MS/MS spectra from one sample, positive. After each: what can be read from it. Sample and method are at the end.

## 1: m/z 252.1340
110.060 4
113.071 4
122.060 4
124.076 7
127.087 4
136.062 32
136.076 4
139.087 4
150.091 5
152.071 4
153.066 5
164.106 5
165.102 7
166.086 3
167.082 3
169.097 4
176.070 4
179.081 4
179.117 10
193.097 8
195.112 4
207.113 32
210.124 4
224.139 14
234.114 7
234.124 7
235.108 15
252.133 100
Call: Neutral losses: NH3 to 235.108, H2O to 234.124, CO to 224.139, CH3NO to 207.113. Fragments with one fitting formula: 169.097 C8H13N2O2+, 167.082 C8H11N2O2+, 153.066 C7H9N2O2+, 152.071 C8H10NO2+, 150.091 C9H12NO+, 139.087 C7H11N2O+, 136.076 C8H10NO+, 127.087 C6H11N2O+, 124.076 C7H10NO+, 122.060 C7H8NO+, 113.071 C5H9N2O+, 110.060 C6H8NO+. Retention time: 124 s.

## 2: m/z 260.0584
91.055 2
93.070 2
120.057 1
121.065 100 C8H9O+
138.091 18 C8H12NO+
180.102 35 C10H14NO2+ loss of SO3
201.021 17 C8H9O4S+ loss of C2H5NO
218.048 16 C8H12NO4S+ loss of C2H2O
260.059 29 C10H14NO5S+ (precursor)
Call: [M+H]+ of C10H13NO5S, probably [4-(2-acetamidoethyl)phenyl] hydrogen sulfate, CC(=O)NCCc1ccc(OS(=O)(=O)O)cc1. Class: Organic sulfuric acids and derivatives. Retention time: 158 s.
Possible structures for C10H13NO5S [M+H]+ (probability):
[4-(2-acetamidoethyl)phenyl] hydrogen sulfate, CC(=O)NCCc1ccc(OS(=O)(=O)O)cc1, p=0.74
not listed, p=0.26

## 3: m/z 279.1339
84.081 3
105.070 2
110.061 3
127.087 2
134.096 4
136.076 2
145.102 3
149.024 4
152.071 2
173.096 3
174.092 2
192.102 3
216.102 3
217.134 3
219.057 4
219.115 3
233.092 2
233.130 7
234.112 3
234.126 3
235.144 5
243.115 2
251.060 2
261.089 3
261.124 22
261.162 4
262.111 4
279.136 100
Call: Neutral losses: H2O to 261.124, CO2 to 235.144, CH3NO to 234.112, CH2O2 to 233.130. Fragments with one fitting formula: 173.096 C12H13O+, 152.071 C8H10NO2+, 145.102 C11H13+, 136.076 C8H10NO+, 134.096 C9H12N+, 127.087 C6H11N2O+, 110.061 C6H8NO+, 105.070 C8H9+, 84.081 C5H10N+. Retention time: 169 s.

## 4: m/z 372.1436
109.065 1 C7H9O+
139.075 1 C8H11O2+
149.096 2 C10H13O+
161.096 1 C11H13O+
162.055 4 C9H8NO2+
189.092 1 C12H13O2+
203.106 2 C13H15O2+
213.091 2 C14H13O2+
229.082 2
231.102 2 C14H15O3+
245.117 2 C15H17O3+
273.113 4 C16H17O4+ loss of C4H5NO2
277.108 2 C15H17O5+ loss of C5H5NO
291.122 3
299.134 5
301.107 2 C17H17O5+ loss of C3H5NO
309.098 2
309.134 2
319.117 6 C17H19O6+ loss of C3H3N
326.141 1
328.162 2
337.089 2
337.128 9
354.134 10 C20H20NO5+ loss of H2O
354.168 2
355.101 3
355.140 4
372.145 100 C20H22NO6+ (precursor)
Call: Best ion formula, uncertain: C20H22NO6+. Retention time: 175 s.

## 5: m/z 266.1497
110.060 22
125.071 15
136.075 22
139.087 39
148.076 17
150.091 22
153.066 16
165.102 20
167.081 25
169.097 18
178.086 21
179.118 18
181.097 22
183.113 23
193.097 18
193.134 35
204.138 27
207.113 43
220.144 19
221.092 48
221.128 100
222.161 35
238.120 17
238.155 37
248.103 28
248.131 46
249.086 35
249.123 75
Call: Neutral losses: NH3 to 249.123, CO to 238.155, CH3NO to 221.128, C2H7N to 221.092. Fragments with one fitting formula: 169.097 C8H13N2O2+, 165.102 C9H13N2O+, 153.066 C7H9N2O2+, 150.091 C9H12NO+, 139.087 C7H11N2O+, 125.071 C6H9N2O+, 110.060 C6H8NO+. Retention time: 136 s.

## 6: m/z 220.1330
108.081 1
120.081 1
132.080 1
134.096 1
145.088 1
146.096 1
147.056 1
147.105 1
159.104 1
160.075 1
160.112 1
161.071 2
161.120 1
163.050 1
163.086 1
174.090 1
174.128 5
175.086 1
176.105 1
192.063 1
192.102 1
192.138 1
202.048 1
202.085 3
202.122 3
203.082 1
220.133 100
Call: Ion C13H18NO2+, likely [M+H]+ of C13H17NO2; structure open. Retention time: 130 s.

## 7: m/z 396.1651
95.049 10 C6H7O+
109.065 9 C7H9O+
135.080 10 C9H11O+
185.096 10 C13H13O+
199.112 11 C14H15O+
213.127 11 C15H17O+
215.107 10 C14H15O2+
225.127 13 C16H17O+
227.107 14 C15H15O2+
241.123 10 C16H17O2+
243.103 12 C15H15O3+
255.102 14 C16H15O3+
269.118 14 C17H17O3+
273.111 18
287.129 15 C17H19O4+
297.112 17 C18H17O4+ loss of CH9NO4
303.087 13 C16H15O6+ loss of C3H11NO2
315.122 27
333.134 27 C18H21O6+ loss of CH5NO2
342.136 10
343.119 26 C19H19O6+ loss of 2 H2O + NH3
360.148 18
361.129 63 C19H21O7+ loss of H2O + NH3
378.118 11
378.160 34
379.102 10
379.140 53 C19H23O8+ loss of NH3
396.166 100 C19H26NO8+ (precursor)
Call: Ion C19H26NO8+, likely [M+NH4]+ of C19H22O8; structure open. Retention time: 188 s.

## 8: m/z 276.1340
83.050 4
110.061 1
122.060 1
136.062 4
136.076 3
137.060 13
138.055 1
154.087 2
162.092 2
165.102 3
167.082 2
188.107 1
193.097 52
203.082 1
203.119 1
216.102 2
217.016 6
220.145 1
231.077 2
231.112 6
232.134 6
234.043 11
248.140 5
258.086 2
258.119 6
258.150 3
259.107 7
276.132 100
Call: Neutral losses: NH3 to 259.107, CH3NO to 231.112. Candidate ion formulas, none certain: C14H18N3O3+, score 0.87. If right, neutral C14H17N3O3, [M+H]+. If C14H18N3O3+: fragment formulas: 259.107 C14H15N2O3+, 248.140 C13H18N3O2+, 231.112 C13H15N2O2+, 193.097 C10H13N2O2+, 167.082 C8H11N2O2+, 165.102 C9H13N2O+, 162.092 C10H12NO+, 137.060 C8H9O2+, 136.076 C8H10NO+, 83.050 C5H7O+. Retention time: 139 s.

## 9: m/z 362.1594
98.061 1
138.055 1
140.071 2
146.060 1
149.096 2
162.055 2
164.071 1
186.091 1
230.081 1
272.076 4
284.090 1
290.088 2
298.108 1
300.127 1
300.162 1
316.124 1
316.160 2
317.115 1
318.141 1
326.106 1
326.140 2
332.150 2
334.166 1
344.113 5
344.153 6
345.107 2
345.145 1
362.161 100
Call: Best ion formula, uncertain: C19H24NO6+. A better scan would help confirm this. Retention time: 169 s.

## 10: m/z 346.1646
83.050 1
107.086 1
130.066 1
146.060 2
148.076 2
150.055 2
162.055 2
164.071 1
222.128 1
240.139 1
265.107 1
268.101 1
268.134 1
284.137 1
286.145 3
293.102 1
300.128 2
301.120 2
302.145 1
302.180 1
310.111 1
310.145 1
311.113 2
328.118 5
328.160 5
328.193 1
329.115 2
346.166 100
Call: Ion C19H24NO5+, likely [M+H]+ of C19H23NO5; structure open. Retention time: 187 s.

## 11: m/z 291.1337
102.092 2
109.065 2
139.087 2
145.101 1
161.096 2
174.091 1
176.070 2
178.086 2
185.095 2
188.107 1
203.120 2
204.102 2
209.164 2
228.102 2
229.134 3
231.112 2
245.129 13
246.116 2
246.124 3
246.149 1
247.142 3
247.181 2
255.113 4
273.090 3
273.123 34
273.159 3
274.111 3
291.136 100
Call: Neutral losses: H2O to 273.123, 2 H2O to 255.113, CH2O2 to 245.129. Candidate ion formulas, none certain: C15H19N2O4+, score 0.94. If right, neutral C15H18N2O4, [M+H]+. If C15H19N2O4+: peaks explained: 273.123 C15H17N2O3+, 255.113 C15H15N2O2+, 245.129 C14H17N2O2+, 229.134 C14H17N2O+, 228.102 C14H14NO2+, 204.102 C12H14NO2+, 188.107 C12H14NO+, 185.095 C13H13O+, 178.086 C10H12NO2+, 176.070 C10H10NO2+, 174.091 C11H12NO+, 161.096 C11H13O+, 145.101 C11H13+, 139.087 C7H11N2O+, 109.065 C7H9O+, 102.092 C5H12NO+. Retention time: 161 s.

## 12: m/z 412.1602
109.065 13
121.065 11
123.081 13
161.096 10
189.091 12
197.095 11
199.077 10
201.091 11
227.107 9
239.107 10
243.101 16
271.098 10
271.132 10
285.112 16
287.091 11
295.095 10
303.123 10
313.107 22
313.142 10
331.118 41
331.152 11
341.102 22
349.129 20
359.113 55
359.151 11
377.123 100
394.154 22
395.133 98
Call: Candidate ion formulas, none certain: C19H26NO9+, score 0.89. If right, neutral C19H22O9, [M+NH4]+. If C19H26NO9+: fragments: 395.133 C19H23O9+, 377.123 C19H21O8+, 359.113 C19H19O7+, 349.129 C18H21O7+, 341.102 C19H17O6+, 331.118 C18H19O6+, 313.107 C18H17O5+, 303.123 C17H19O5+, 287.091 C16H15O5+, 285.112 C17H17O4+, 271.098 C16H15O4+, 243.101 C15H15O3+, 239.107 C16H15O2+, 227.107 C15H15O2+, 201.091 C13H13O2+, 199.077 C13H11O2+, 189.091 C12H13O2+, 161.096 C11H13O+, 123.081 C8H11O+, 121.065 C8H9O+, 109.065 C7H9O+. Retention time: 163 s.

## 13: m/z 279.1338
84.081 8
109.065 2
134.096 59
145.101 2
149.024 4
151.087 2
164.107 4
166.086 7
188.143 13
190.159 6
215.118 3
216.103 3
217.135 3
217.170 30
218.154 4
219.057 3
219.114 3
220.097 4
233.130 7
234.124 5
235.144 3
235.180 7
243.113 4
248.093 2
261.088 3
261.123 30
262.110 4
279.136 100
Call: Neutral losses: H2O to 261.123. Fragments with one fitting formula: 134.096 C9H12N+, 84.081 C5H10N+. Retention time: 153 s.

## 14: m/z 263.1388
87.044 2 C4H7O2+
95.050 1 C6H7O+
105.070 1 C8H9+
123.044 1 C7H7O2+
133.101 1 C10H13+
147.081 1 C10H11O+
161.096 1 C11H13O+
175.074 1
175.087 1 C10H11N2O+ loss of C4H8O2
175.111 1 C12H15O+ loss of C2H4N2O2
176.071 1 C10H10NO2+ loss of C4H9NO
177.102 1 C10H13N2O+ loss of C4H6O2
191.082 2 C10H11N2O2+ loss of C4H8O
201.139 1 C13H17N2+ loss of CH2O3
202.087 1 C12H12NO2+ loss of C2H7NO
203.082 1 C11H11N2O2+ loss of C3H8O
217.097 2 C12H13N2O2+ loss of C2H6O
217.135 4
218.082 1 C12H12NO3+ loss of C2H7N
218.118 1 C13H16NO2+ loss of CH3NO
219.148 2
221.092 2 C11H13N2O3+ loss of C3H6
235.108 1 C12H15N2O3+ loss of C2H4
235.145 1 C13H19N2O2+ loss of CO
245.092 5
245.129 13 C14H17N2O2+ loss of H2O
246.111 2
263.140 100 C14H19N2O3+ (precursor)
Call: Tentatively Reposal, CCC1(C2=CC3CCC(C2)C3)C(=O)NC(=O)NC1=O (C14H18N2O3, [M+H]+). Retention time: 169 s.
Possible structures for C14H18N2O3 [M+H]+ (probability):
Reposal, CCC1(C2=CC3CCC(C2)C3)C(=O)NC(=O)NC1=O, p=0.66
not listed, p=0.34

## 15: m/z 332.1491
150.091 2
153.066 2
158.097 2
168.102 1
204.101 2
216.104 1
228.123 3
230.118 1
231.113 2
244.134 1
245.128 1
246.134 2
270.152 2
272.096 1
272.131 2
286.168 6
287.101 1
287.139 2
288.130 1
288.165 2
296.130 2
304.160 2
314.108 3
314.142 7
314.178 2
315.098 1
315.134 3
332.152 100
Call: Best ion formula, uncertain: C18H22NO5+. A better scan would help confirm this. Retention time: 189 s.

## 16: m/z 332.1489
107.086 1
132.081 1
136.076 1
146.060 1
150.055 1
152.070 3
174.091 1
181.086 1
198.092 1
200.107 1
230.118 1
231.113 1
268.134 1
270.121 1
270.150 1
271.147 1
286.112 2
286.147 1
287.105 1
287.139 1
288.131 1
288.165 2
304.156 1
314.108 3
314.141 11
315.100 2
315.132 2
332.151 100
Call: Best ion formula, uncertain: C18H22NO5+. Retention time: 173 s.

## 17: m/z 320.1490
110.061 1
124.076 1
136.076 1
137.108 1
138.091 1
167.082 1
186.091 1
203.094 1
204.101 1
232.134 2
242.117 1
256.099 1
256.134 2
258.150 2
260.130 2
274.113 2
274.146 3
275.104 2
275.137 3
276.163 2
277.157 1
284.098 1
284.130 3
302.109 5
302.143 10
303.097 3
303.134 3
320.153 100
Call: Neutral losses: CH2O2 + H2O to 256.134. Fragments with one fitting formula: 167.082 C8H11N2O2+, 138.091 C8H12NO+, 137.108 C8H13N2+, 136.076 C8H10NO+, 124.076 C7H10NO+, 110.061 C6H8NO+. Retention time: 161 s.

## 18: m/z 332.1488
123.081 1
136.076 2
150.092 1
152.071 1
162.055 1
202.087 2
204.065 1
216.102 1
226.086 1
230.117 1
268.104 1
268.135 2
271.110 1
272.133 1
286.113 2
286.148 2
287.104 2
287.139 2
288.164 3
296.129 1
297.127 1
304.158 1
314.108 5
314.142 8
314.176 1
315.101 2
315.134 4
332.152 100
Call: Ion C18H22NO5+, likely [M+H]+ of C18H21NO5; structure open. Retention time: 178 s.

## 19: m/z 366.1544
94.065 4 C6H8N+
95.073 2
118.065 7 C8H8N+
119.073 4 C8H9N+•
120.081 6 C8H10N+
121.065 2 C8H9O+
122.097 3 C8H12N+
124.076 2 C7H10NO+
136.076 5 C8H10NO+
138.091 4 C8H12NO+
152.070 3 C8H10NO2+
154.086 3 C8H12NO2+
161.096 2 C11H13O+
173.096 3 C12H13O+
229.122 2 C15H17O2+
243.102 2 C15H15O3+
284.129 2 C17H18NO3+ loss of CH6O4
285.113 3 C17H17O4+ loss of CH7NO3
302.104 2
302.139 3 C17H20NO4+ loss of CH2O2 + H2O
320.152 3
330.138 5
331.120 4
338.160 2 C17H24NO6+ loss of CO
348.110 4
348.148 12
349.134 6
366.155 100 C18H24NO7+ (precursor)
Call: Ion C18H24NO7+, likely [M+H]+ of C18H23NO7; structure open. Retention time: 187 s.
Possible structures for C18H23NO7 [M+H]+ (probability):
Erucifoline N-oxide, CC=C1CC2(CO)OC2(C)C(=O)OCC2=CC[N+]3([O-])CCC(OC1=O)C23, p=0.05
Riddelliine N-oxide, C=C1CC(=CC)C(=O)OC2CC[N+]3([O-])CC=C(COC(=O)C1(O)CO)C23, p=0.04
C=C1CC(=CC)C(=O)OC2CCN3C(O)C=C(COC(=O)C1(O)CO)C23, p=0.03
not listed, p=0.88

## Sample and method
Source given for the study: environmental samples
Acquired on: Q Exactive
Preparation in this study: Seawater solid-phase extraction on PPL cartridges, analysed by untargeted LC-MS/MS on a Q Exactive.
Extract: PPL solid-phase extraction
Material: coastal sea water DOM
Study: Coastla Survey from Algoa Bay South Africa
